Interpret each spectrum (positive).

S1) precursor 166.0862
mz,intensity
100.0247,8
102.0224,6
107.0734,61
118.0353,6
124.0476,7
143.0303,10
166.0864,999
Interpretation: Ion formula probably C9H12NO2+. tR 10.0 min. Collision energy 35.
Ranked candidates: 3-(1-methylpyridin-1-ium-3-yl)propanoic acid, C[n+]1cccc(CCC(=O)O)c1 as [M]+: 0.19; 3-(6-methyl-3-pyridinyl)propanoic acid, Cc1ccc(CCC(=O)O)cn1 as [M+H]+: 0.04; 3-(1-methylpyridin-1-ium-4-yl)propanoic acid, C[n+]1ccc(CCC(=O)O)cc1 as [M]+: 0.04; something else: 0.73
Fragment ions: 166.0864 C9H12NO2+ (precursor); 107.0734 C7H9N+•

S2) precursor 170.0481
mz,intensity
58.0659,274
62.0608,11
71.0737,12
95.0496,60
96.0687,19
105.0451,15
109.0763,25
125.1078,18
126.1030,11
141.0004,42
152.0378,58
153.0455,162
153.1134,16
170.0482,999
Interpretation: Precursor loses H2O to 152.0378. Small ions: 109.0763 C6H9N2+, 105.0451 C6H5N2+, 95.0496 C6H7O+. tR 10.0 min. Collision energy 35.

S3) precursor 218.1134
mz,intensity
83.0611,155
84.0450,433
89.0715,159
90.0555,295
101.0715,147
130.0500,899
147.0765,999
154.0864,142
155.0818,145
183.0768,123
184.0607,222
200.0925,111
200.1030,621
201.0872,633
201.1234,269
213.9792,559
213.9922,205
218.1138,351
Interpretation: Tentatively Alanyl-l-glutamine, CC(N)C(=O)NC(CCC(N)=O)C(=O)O or a related isomer (C8H15N3O4, [M+H]+). Class: Carboxylic acids and derivatives. tR 10.0 min. Collision energy 35.
Ranked candidates for C8H15N3O4 [M+H]+: Alanyl-l-glutamine, CC(N)C(=O)NC(CCC(N)=O)C(=O)O: 0.55; something else: 0.45
Fragment ions: 218.1138 C8H16N3O4+ (precursor); 201.0872 C8H13N2O4+ (NH3 lost); 200.1030 C8H14N3O3+ (H2O lost); 183.0768 C8H11N2O3+ (H2O + NH3 lost); 155.0818 C7H11N2O2+ (CH5NO2 lost); 147.0765 C5H11N2O3+ (C3H5NO lost); 130.0500 C5H8NO3+ (C3H8N2O lost); 101.0715 C4H9N2O+; 90.0555 C3H8NO2+; 89.0715 C3H9N2O+; 84.0450 C4H6NO+; 83.0611 C4H7N2+

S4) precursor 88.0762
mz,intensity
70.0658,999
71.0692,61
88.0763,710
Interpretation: Precursor loses H2O to 70.0658. Small ions: 70.0658 C4H8N+. Often a marker: 70.0658 (proline immonium); isomers are possible. tR 10.0 min. Collision energy 35.

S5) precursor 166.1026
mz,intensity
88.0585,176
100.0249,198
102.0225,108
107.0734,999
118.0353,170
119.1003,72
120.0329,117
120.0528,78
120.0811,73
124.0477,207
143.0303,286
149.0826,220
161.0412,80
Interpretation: No confident match or formula. The spectrum may be mixed. tR 10.1 min. Collision energy 35.

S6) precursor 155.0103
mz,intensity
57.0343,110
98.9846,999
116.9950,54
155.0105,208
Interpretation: The ion is C3H8O5P+. tR 10.1 min. Collision energy 35.
Ranked candidates: Glycerol 3-phosphate, O=P(O)(O)OCC(O)CO as [M+H-H2O]+: 0.30; glycerol 1,2-cyclic phosphate, O=P1(O)OCC(CO)O1 as [M+H]+: 0.04; something else: 0.66
Fragment ions: 155.0105 C3H8O5P+ (precursor); 116.9950 H6O5P+ (C3H2 lost); 98.9846 H4O4P+ (C3H4O lost); 57.0343 C3H5O+ (H3PO4 lost)

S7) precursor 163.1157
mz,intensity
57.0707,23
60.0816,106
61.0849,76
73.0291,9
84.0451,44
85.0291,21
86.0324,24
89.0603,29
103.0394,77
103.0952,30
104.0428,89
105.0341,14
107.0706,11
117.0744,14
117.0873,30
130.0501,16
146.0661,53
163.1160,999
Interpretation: The ion is C7H16NO3+. The selected precursor is its M+1 isotope peak. tR 10.2 min. Collision energy 35.

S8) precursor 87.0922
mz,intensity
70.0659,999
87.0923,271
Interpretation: Ion C4H11N2+, likely [M+H]+ of C4H10N2; structure open. tR 10.2 min. Collision energy 35.
Ranked candidates for C4H10N2 [M+H]+: 2-methylprop-1-ene-1,1-diamine, CC(C)=C(N)N: 0.11; 1-imino-2-methylpropan-2-amine, CC(C)(N)C=N: 0.04; but-3-ene-1,1-diamine, C=CCC(N)N: 0.04; 2-(methylideneamino)propan-2-amine, C=NC(C)(C)N: 0.04; pyrrolidin-3-amine, NC1CCNC1: 0.03; something else: 0.74
Fragment ions: 87.0923 C4H11N2+ (precursor); 70.0659 C4H8N+ (NH3 lost)

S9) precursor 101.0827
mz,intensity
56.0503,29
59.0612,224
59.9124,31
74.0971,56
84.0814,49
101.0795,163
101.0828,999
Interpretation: Small ions: 84.0814 C5H10N+. Often a marker: 84.0814 (lysine or pipecolate immonium); isomers are possible. tR 10.2 min. Collision energy 35.

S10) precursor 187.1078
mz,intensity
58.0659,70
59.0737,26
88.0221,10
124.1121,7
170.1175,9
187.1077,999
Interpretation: Ion C8H15N2O3+, likely [M]+ of C8H15N2O3; structure open. tR 10.2 min. Collision energy 35.
Ranked candidates for C8H15N2O3 [M]+: C[N+](C)(C)N1C(=O)CCC1C(=O)O (in silico): 0.16; something else: 0.84
Fragment ions: 187.1077 C8H15N2O3+ (precursor); 58.0659 C3H8N+

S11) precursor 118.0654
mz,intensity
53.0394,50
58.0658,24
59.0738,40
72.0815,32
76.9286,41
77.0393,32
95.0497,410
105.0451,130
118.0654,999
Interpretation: Ion formula probably C8H8N+. tR 10.2 min. Collision energy 35.

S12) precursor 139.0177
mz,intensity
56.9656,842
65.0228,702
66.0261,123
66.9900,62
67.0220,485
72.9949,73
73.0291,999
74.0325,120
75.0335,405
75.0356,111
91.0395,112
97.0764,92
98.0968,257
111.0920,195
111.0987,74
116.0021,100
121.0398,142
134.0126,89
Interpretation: Likely calcium adduct ion: CaC4H7N2O+. A better scan would help confirm this. tR 10.2 min. Collision energy 35.

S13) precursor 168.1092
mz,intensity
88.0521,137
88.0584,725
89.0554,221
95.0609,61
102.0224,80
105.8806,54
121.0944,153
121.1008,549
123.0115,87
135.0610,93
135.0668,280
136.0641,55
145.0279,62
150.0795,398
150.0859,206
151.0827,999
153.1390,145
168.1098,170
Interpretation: Precursor loses NH3 to 151.0827. tR 10.3 min. Collision energy 35.

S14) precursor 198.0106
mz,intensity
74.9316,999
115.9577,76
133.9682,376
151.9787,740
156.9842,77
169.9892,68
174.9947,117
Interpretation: Likely inorganic or metal-containing ion. tR 10.3 min. Collision energy 35.

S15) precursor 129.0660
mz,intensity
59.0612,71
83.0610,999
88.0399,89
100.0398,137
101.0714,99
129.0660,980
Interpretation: Ion C5H9N2O2+, likely [M+H]+ of C5H8N2O2; structure open. tR 10.3 min. Collision energy 35.
Ranked candidates for C5H8N2O2 [M+H]+: 1,2,5,6-tetrahydropyrimidine-6-carboxylic acid, O=C(O)C1CC=NCN1: 0.10; 1,2,3,6-tetrahydropyrazine-2-carboxylic acid, O=C(O)C1CN=CCN1: 0.08; something else: 0.82
Fragment ions: 129.0660 C5H9N2O2+ (precursor); 101.0714 C4H9N2O+ (CO lost); 100.0398 C4H6NO2+ (CH3N lost); 88.0399 C3H6NO2+ (C2H3N lost); 83.0610 C4H7N2+ (CH2O2 lost); 59.0612 C2H7N2+ (C3H2O2 lost)

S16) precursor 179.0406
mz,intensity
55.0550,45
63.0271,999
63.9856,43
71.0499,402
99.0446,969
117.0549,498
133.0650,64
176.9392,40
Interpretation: No annotation. tR 10.3 min. Collision energy 35.

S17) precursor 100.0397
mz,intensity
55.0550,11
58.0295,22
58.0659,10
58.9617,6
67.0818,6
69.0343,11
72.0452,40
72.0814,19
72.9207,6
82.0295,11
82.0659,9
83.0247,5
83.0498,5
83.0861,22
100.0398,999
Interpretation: The ion is C4H6NO2+. Possibly formed in the source. tR 10.3 min. Collision energy 35.

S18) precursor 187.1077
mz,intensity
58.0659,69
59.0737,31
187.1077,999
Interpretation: Ion C8H15N2O3+, likely [M]+ of C8H15N2O3; structure open. tR 10.4 min. Collision energy 35.
Ranked candidates for C8H15N2O3 [M]+: C[N+](C)(C)N1C(=O)CCC1C(=O)O (in silico): 0.17; something else: 0.83
Fragment ions: 187.1077 C8H15N2O3+ (precursor); 58.0659 C3H8N+

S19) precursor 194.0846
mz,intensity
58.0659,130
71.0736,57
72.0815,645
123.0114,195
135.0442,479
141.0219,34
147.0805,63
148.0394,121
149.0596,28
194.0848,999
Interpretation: Ion formula probably C7H16NO3S+. The spectrum may be mixed. tR 10.4 min. Collision energy 35.
Fragment ions: 194.0848 C7H16NO3S+ (precursor); 123.0114 C3H7O3S+ (C4H9N lost); 72.0815 C4H10N+; 58.0659 C3H8N+

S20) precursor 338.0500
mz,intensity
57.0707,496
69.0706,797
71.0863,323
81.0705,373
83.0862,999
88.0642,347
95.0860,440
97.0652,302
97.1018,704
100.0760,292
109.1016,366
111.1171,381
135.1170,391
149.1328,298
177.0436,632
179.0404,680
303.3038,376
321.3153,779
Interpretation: Small ions: 135.1170 C10H15+, 111.1171 C8H15+, 109.1016 C8H13+, 100.0760 C5H10NO+, 97.1018 C7H13+, 97.0652 C6H9O+, 95.0860 C7H11+, 83.0862 C6H11+, 81.0705 C6H9+, 71.0863 C5H11+. tR 10.4 min. Collision energy 35.

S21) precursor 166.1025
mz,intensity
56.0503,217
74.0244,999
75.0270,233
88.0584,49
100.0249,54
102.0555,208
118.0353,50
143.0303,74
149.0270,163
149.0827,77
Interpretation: No confident match or formula. The spectrum may be mixed. tR 10.5 min. Collision energy 35.

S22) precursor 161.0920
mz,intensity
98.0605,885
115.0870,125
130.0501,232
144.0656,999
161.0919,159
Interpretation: [M+H]+ of C6H12N2O3; best candidate, uncertain: 5-amino-2-(methylamino)-5-oxopentanoic acid, CNC(CCC(N)=O)C(=O)O. Class: Carboxylic acids and derivatives. tR 10.5 min. Collision energy 35.
Ranked candidates for C6H12N2O3 [M+H]+: 5-amino-2-(methylamino)-5-oxopentanoic acid, CNC(CCC(N)=O)C(=O)O: 0.68; something else: 0.32
Fragment ions: 161.0919 C6H13N2O3+ (precursor); 144.0656 C6H10NO3+ (NH3 lost); 130.0501 C5H8NO3+ (CH5N lost); 115.0870 C5H11N2O+ (CH2O2 lost); 98.0605 C5H8NO+ (CH5NO2 lost)

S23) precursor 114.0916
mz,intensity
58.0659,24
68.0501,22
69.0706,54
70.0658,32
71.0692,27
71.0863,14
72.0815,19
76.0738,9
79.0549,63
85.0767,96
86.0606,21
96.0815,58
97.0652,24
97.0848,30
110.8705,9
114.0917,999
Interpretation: Ion C6H12NO+, likely [M+H]+ of C6H11NO; structure open. tR 10.6 min. Collision energy 35.
Ranked candidates for C6H13NO2 [M+H-H2O]+: Aminocaproic acid, NCCCCCC(=O)O: 0.08; Leucine, CC(C)CC(N)C(=O)O: 0.03; something else: 0.89
Fragment ions: 114.0917 C6H12NO+ (precursor); 97.0652 C6H9O+ (NH3 lost); 96.0815 C6H10N+ (H2O lost); 86.0606 C4H8NO+ (C2H4 lost); 79.0549 C6H7+ (H2O + NH3 lost); 72.0815 C4H10N+ (C2H2O lost); 71.0863 C5H11+ (HNCO lost); 70.0658 C4H8N+ (C2H4O lost); 69.0706 C5H9+ (CH3NO lost); 68.0501 C4H6N+ (C2H6O lost); 58.0659 C3H8N+ (C3H4O lost)

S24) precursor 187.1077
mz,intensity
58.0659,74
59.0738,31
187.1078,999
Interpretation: Ion C8H15N2O3+, likely [M]+ of C8H15N2O3; structure open. tR 10.6 min. Collision energy 35.
Ranked candidates for C8H15N2O3 [M]+: C[N+](C)(C)N1C(=O)CCC1C(=O)O (in silico): 0.17; something else: 0.83
Fragment ions: 187.1078 C8H15N2O3+ (precursor); 58.0659 C3H8N+

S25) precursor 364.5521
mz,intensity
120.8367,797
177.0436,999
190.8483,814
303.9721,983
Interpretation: Likely inorganic or metal-containing ion. tR 10.6 min. Collision energy 35.

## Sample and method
Instrument: Q Exactive
This injection: material: marine particulate matter on filter; dose: 90 nM; setting: Puget Sound seawater, 8 m depth, summer; latitude and longitude as deposited: 48.15 N, 123.01 W; time: 24 hours; method: HILIC positive mode DDA; treatment: 13C7,15N-labelled homarine
Data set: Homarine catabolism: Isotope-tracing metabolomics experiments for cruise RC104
